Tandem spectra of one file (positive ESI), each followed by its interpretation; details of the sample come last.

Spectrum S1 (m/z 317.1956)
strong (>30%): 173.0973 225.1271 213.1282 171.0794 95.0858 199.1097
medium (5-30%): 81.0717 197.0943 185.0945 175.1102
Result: Reads as calcium adduct ion (CaC15H33O4+). Observed at 7.7 min.

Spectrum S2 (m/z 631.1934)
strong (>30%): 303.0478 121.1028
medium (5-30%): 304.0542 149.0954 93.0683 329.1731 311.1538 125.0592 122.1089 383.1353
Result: [M+H]+ of C31H34O14; a weak lead is Cypellogin A, CC(C)(O)C1CC=C(C(=O)OCC2OC(Oc3c(-c4ccc(O)c(O)c4)oc4cc(O)cc(O)c4c3=O)C(O)C(O)C2O)CC1 or something close to it. Likely class: Flavonoids. Observed at 8.6 min.
Peaks:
  383.1353 C18H23O9+
  329.1731 C20H25O4+
  303.0478 C15H11O7+
  149.0954 C10H13O+
  125.0592 C7H9O2+
  121.1028 C9H13+
  93.0683 C7H9+

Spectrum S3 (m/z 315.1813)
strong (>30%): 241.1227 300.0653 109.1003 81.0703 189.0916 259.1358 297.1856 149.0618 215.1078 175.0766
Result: Reads as calcium adduct ion (CaC15H31O4+). Observed at 12.1 min.

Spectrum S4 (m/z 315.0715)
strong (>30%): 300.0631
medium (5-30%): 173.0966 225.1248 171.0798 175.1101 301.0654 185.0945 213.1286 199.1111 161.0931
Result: Reads as calcium adduct ion (CaC12H19O7+). Observed at 12.5 min.

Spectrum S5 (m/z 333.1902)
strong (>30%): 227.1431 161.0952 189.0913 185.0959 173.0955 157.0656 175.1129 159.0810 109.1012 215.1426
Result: Reads as calcium adduct ion (CaC15H33O5+). Observed at 12.6 min.

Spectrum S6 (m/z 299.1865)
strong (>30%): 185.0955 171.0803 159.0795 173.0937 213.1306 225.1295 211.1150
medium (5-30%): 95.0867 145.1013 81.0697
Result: Reads as calcium adduct ion (CaC15H31O3+). Observed at 14.7 min.

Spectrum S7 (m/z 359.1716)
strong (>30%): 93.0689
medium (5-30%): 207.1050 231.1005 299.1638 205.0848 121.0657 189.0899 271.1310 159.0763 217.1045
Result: Reads as metal adduct ion. Observed at 14.7 min.

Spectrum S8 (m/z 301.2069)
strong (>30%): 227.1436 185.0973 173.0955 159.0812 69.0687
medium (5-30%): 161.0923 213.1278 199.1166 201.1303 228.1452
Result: Reads as calcium adduct ion (CaC18H31N+). Observed at 16.5 min.

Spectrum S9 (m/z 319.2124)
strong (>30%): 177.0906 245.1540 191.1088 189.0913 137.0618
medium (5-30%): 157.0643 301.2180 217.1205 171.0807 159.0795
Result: Reads as calcium adduct ion (CaC13H33N3O3+). Observed at 16.8 min.

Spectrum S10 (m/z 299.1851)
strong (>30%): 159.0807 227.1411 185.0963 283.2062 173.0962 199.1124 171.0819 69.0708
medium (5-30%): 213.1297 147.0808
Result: Reads as calcium adduct ion (CaC13H32O3Na+). Observed at 17.5 min.

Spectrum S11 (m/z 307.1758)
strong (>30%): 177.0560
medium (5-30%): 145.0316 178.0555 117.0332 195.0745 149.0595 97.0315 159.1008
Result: Likely Feruloyl agmatine, COc1cc(C=CC(=O)NCCCCNC(=N)N)ccc1O (C15H22N4O3, [M+H]+). Observed at 17.8 min.
Ranked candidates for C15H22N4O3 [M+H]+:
  0.85 Feruloyl agmatine, COc1cc(C=CC(=O)NCCCCNC(=N)N)ccc1O
  0.15 none of these
Peaks:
  195.0745 C9H11N2O3+ (loss of C6H12N2)
  177.0560 C10H9O3+ feruloyl acylium
  159.1008 C8H15O3+ (loss of C7H8N4)
  149.0595 C9H9O2+ (*C=Cc1ccc(O)c(OC)c1)
  117.0332 C8H5O+ (loss of C7H18N4O2)

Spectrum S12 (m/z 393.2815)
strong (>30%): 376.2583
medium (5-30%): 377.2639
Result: Best ion formula, uncertain: C21H37N4O3+. Observed at 23.0 min.
Ranked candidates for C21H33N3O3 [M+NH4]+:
  0.28 CC(C)(C)C(=O)Nc1cc(NC(=O)C(C)(C)C)cc(NC(=O)C(C)(C)C)c1
  0.72 none of these
Peaks:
  376.2583 C21H34N3O3+ (loss of NH3)

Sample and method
Sample origin: Eremophila retropila
Instrument: micrOTOF-Q II
Phylogenetic clade: h
Material: leaf extract
Setting: eremean
Data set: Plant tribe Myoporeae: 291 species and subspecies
Tags: Eremophila, Scrophulariaceae, Myoporeae, diterpenoid, serrulatane, viscidane
